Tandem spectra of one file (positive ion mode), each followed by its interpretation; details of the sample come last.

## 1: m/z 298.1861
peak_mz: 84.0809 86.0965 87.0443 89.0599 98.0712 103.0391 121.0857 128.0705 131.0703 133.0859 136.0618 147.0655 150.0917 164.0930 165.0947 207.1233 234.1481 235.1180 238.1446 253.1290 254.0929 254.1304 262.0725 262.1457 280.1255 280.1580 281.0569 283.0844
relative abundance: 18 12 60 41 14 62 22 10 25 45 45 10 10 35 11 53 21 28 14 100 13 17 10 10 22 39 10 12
ion: [C5H10N+] [C5H12N+] [C4H7O2+] [C4H9O2+] - [C4H7O3+] - [C6H10NO2+] [C6H11O3+] - - [C6H11O4+] [C9H12NO+] - - [C9H19O5+ (C3H9NO2 lost)] - [C10H19O6+ (C2H9NO lost)] - [C10H21O7+ (C2H7N lost)] - - - - - - - -
-> Tentative composition C12H28NO7+. Confidence 0.60. Retention 152 s.

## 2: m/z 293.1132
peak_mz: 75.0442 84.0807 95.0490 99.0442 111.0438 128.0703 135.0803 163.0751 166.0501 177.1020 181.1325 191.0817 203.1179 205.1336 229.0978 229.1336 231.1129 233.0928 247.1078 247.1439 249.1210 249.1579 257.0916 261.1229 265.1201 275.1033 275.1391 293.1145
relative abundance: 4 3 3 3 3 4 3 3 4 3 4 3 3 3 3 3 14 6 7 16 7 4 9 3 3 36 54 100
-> The ion is C14H17N2O5+. This scan alone may not settle the call. Retention 144 s.

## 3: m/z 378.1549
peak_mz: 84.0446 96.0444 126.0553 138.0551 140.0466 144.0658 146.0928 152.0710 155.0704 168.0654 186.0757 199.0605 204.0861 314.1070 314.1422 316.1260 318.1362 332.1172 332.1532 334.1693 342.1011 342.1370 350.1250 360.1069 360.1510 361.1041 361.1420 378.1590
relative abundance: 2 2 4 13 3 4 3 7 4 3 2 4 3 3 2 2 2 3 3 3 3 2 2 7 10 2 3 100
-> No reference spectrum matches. No formula scored well. Fragments with one fitting formula: 168.0654 C8H10NO3+, 155.0704 C8H11O3+, 152.0710 C8H10NO2+, 146.0928 C5H12N3O2+, 144.0658 C6H10NO3+, 138.0551 C7H8NO2+, 126.0553 C6H8NO2+, 96.0444 C5H6NO+, 84.0446 C4H6NO+. Possible markers: 84.0446 (glutamate or glutamine fragment). Retention 146 s.

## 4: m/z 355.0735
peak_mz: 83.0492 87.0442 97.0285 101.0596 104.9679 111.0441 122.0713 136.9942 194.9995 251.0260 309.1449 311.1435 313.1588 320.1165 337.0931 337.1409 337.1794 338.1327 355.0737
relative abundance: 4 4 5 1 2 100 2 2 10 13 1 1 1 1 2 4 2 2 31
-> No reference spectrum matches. Tentative formulas, best first: C19H16O5P+ 0.69; C20H16ClO4+ 0.11. If C19H16O5P+: main product ions: 111.0441 C6H7O2+, 97.0285 C5H5O2+, 83.0492 C5H7O+. Retention 139 s.

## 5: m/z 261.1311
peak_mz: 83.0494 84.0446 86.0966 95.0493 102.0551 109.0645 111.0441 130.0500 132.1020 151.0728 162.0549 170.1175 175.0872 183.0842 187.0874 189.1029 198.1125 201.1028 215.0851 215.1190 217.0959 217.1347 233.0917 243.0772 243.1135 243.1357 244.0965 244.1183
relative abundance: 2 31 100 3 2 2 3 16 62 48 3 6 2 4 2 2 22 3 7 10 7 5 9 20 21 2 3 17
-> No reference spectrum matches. No formula scored well. Fragments with one fitting formula: 170.1175 C9H16NO2+, 132.1020 C6H14NO2+, 86.0966 C5H12N+, 84.0446 C4H6NO+. Possible markers: 86.0966 (leucine or isoleucine immonium), 84.0446 (glutamate or glutamine fragment). Retention 151 s.

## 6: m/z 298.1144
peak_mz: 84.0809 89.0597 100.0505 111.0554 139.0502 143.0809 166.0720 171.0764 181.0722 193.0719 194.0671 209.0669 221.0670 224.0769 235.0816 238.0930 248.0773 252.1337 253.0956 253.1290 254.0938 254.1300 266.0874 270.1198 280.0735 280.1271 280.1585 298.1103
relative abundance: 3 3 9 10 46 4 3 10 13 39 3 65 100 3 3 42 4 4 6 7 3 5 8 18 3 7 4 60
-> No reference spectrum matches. Tentative formulas, best first: C11H16N5O5+ 0.83. The first would be C11H15N5O5 as [M+H]+. If C11H16N5O5+: assigned ions: 270.1198 C10H16N5O4+, 266.0874 C10H12N5O4+, 248.0773 C10H10N5O3+, 238.0930 C9H12N5O3+, 221.0670 C9H9N4O3+, 209.0669 C8H9N4O3+, 193.0719 C8H9N4O2+, 181.0722 C7H9N4O2+, 171.0764 C7H11N2O3+, 139.0502 C6H7N2O2+, 111.0554 C5H7N2O+, 100.0505 C3H6N3O+. Neutral losses: CO to 270.1198, C2H4O2 to 238.0930. Retention 142 s.

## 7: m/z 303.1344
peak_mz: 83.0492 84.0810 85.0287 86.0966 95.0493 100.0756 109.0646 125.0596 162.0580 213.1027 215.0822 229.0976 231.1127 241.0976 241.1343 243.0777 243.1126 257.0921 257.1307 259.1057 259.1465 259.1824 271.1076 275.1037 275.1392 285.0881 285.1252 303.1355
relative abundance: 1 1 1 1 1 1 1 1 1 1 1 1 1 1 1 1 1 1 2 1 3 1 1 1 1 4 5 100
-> The ion is C16H19N2O4+. Retention 153 s.

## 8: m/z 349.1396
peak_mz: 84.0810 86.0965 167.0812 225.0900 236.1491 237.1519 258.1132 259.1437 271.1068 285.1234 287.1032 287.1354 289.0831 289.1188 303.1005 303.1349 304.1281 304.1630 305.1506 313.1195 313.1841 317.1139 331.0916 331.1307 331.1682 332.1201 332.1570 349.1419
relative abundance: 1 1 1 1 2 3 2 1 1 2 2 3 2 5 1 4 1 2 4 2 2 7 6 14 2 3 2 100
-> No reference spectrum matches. No formula scored well. Neutral losses: CH4O to 317.1139, CO2 to 305.1506, CH2O2 to 303.1349, C2H4O2 to 289.1188. Fragments with one fitting formula: 167.0812 C8H11N2O2+, 86.0965 C5H12N+, 84.0810 C5H10N+. Retention 147 s.

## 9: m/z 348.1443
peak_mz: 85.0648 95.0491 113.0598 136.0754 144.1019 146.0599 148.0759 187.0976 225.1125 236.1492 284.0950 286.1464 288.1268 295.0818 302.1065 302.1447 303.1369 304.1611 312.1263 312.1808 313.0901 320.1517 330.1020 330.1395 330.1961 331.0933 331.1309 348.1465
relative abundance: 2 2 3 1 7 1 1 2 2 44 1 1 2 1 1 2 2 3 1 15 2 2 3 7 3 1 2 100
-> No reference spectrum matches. No formula scored well. Fragments with one fitting formula: 144.1019 C7H14NO2+, 113.0598 C6H9O2+, 85.0648 C5H9O+. Retention 139 s.

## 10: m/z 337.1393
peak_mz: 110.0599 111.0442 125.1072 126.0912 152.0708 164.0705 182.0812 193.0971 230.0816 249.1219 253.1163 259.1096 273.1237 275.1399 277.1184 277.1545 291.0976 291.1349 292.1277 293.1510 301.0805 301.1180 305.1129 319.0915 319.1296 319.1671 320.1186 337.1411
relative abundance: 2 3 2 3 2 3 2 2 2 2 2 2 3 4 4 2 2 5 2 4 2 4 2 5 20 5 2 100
ion: [C6H8NO+] [C6H7O2+] [C7H13N2+] [C7H12NO+] [C8H10NO2+] [C9H10NO2+] [C9H12NO3+] [C10H13N2O2+] [C13H12NO3+] - - - [C15H17N2O3+ (CH2O2 + H2O lost)] [C15H19N2O3+ (CH2O3 lost)] [C14H17N2O4+ (C2H4O2 lost)] - [C14H15N2O5+ (C2H6O lost)] [C15H19N2O4+ (CH2O2 lost)] - - - [C16H17N2O4+ (2 H2O lost)] [C15H17N2O5+ (CH4O lost)] - [C16H19N2O5+ (H2O lost)] - - [precursor]
-> Likely formula C16H20N2O6 ([M+H]+, ion C16H21N2O6+). Confidence 0.81. Retention 138 s.

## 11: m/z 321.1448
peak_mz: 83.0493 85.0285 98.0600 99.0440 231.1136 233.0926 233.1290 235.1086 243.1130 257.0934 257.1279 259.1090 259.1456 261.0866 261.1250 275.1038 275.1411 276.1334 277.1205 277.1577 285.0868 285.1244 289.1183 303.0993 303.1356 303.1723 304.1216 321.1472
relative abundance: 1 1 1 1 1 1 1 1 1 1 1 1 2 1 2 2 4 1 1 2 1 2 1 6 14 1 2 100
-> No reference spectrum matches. No formula scored well. Neutral losses: CH4O to 289.1183, 2 H2O to 285.1244, C2H6O to 275.1038. Fragments with one fitting formula: 99.0440 C5H7O2+, 98.0600 C5H8NO+, 85.0285 C4H5O2+, 83.0493 C5H7O+. Retention 147 s.

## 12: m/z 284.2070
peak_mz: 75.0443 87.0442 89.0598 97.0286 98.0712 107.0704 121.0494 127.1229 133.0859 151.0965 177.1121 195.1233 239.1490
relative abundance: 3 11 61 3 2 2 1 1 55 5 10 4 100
ion: - [C4H7O2+] [C4H9O2+] - - - - - - [C6H15O4+] - - [C10H23O6+ (C2H7N lost)]
-> [M+NH4]+ of C12H26O6; best candidate, uncertain: 3,6,9,12,15-Pentaoxaheptadecan-1-ol, CCOCCOCCOCCOCCOCCO. Class: Organooxygen compounds. Confidence 0.54. Retention 142 s.
Ranked candidates for C12H26O6 [M+NH4]+: 3,6,9,12,15-Pentaoxaheptadecan-1-ol, CCOCCOCCOCCOCCOCCO, p=54% | none of these, p=46%

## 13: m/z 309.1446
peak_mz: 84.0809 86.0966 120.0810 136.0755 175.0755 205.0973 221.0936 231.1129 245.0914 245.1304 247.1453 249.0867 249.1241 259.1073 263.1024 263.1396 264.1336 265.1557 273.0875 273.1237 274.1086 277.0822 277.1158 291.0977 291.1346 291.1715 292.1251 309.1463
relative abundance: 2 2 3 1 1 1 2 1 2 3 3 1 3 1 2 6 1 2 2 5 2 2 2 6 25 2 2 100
ion: [C5H10N+] [C5H12N+] [C8H10N+] [C8H10NO+] [C11H11O2+] [C11H13N2O2+] - [C13H15N2O2+ (C2H6O3 lost)] [C13H13N2O3+ (C2H8O2 lost)] - - [C12H13N2O4+ (C3H8O lost)] [C13H17N2O3+ (C2H4O2 lost)] [C14H15N2O3+ (CH6O2 lost)] [C13H15N2O4+ (C2H6O lost)] [C14H19N2O3+ (CH2O2 lost)] - - - [C15H17N2O3+ (2 H2O lost)] - - - - [C15H19N2O4+ (H2O lost)] - - [precursor]
-> The ion is C15H21N2O5+. This scan alone may not settle the call. Confidence 0.95. Retention 155 s.

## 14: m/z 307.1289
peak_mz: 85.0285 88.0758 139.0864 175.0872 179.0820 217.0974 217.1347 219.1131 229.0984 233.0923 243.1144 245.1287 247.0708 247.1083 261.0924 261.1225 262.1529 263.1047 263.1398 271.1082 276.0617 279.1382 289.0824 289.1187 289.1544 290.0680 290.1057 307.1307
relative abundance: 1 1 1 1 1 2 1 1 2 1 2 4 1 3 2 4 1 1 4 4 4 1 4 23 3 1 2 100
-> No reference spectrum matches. Tentative formulas, best first: C15H19N2O5+ 0.95. The first would be C15H18N2O5 as [M+H]+. If C15H19N2O5+: fragments: 289.1187 C15H17N2O4+, 271.1082 C15H15N2O3+, 263.1398 C14H19N2O3+, 261.1225 C14H17N2O3+, 247.1083 C13H15N2O3+, 247.0708 C12H11N2O4+, 245.1287 C14H17N2O2+, 233.0923 C12H13N2O3+, 219.1131 C12H15N2O2+, 217.0974 C12H13N2O2+, 179.0820 C9H11N2O2+, 175.0872 C10H11N2O+, 139.0864 C7H11N2O+, 88.0758 C4H10NO+, 85.0285 C4H5O2+. Neutral losses: H2O to 289.1187, 2 H2O to 271.1082, CO2 to 263.1398, CH2O2 to 261.1225. Retention 138 s.

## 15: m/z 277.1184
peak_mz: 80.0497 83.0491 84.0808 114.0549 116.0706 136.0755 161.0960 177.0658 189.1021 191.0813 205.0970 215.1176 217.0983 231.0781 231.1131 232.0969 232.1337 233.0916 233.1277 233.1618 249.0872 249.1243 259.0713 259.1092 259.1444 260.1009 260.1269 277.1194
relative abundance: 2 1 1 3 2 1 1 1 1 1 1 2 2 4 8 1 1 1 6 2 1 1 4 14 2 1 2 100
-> The ion is C14H17N2O4+. This scan alone may not settle the call. Retention 138 s.

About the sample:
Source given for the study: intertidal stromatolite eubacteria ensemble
Acquired on: Q Exactive
Preparation in this study: Water filtered, solid-phase extracted (PPL), eluted with methanol; reverse-phase C18 LC-MS on Q Exactive, positive electrospray.
Study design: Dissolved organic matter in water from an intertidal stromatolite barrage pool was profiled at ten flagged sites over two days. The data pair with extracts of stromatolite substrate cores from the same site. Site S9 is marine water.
Sample: material: pool water (dissolved organic matter); setting: stromatolite barrage pool; site: S6; method: C18 reverse phase, positive ESI, Q Exactive
Dataset: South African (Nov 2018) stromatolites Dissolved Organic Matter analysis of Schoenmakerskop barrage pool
